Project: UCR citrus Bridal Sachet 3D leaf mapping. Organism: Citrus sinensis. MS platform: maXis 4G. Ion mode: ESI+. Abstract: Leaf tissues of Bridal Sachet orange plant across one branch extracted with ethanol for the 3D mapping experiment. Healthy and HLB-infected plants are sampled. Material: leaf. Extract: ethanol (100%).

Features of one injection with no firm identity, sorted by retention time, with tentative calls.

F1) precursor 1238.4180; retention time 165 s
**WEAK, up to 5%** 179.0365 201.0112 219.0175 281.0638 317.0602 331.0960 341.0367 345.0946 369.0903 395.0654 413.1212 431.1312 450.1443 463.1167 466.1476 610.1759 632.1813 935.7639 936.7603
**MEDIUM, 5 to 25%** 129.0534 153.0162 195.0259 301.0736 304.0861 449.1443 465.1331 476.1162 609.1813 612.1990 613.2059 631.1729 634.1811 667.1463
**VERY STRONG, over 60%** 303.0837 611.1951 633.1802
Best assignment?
Composition C56H72NO30+; not identified further. This ion alone may not settle the call. Much of the strong signal is not assigned to this ion.

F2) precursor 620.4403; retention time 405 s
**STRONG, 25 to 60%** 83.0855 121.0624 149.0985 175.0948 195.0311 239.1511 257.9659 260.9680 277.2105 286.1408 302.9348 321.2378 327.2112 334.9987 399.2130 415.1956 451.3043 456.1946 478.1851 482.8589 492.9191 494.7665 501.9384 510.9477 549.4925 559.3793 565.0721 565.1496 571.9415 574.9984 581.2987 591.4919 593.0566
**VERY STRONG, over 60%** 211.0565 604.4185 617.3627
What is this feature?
Best ion formula, uncertain: C32H62NO10+. This scan alone may not settle the call.

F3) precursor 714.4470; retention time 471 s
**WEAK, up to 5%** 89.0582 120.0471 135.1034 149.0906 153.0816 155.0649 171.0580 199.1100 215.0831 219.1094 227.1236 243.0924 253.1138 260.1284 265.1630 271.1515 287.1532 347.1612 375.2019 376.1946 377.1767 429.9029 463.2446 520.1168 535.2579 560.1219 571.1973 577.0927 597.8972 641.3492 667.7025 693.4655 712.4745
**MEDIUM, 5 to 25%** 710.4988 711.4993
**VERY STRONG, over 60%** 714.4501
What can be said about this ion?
Fragments with one fitting formula: 149.0906 C5H13N2O3+, 89.0582 C4H9O2+.

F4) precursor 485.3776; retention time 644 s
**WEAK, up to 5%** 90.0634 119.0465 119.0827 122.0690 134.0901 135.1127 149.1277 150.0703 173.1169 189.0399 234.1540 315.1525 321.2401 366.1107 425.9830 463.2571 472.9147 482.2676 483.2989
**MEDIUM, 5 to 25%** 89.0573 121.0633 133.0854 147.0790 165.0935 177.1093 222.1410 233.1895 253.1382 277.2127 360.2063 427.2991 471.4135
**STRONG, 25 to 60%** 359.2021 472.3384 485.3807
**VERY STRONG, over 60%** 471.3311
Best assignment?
Best ion formula, uncertain: C26H54NaO6+. This ion alone may not settle the call. Much of the strong signal is not assigned to this ion.
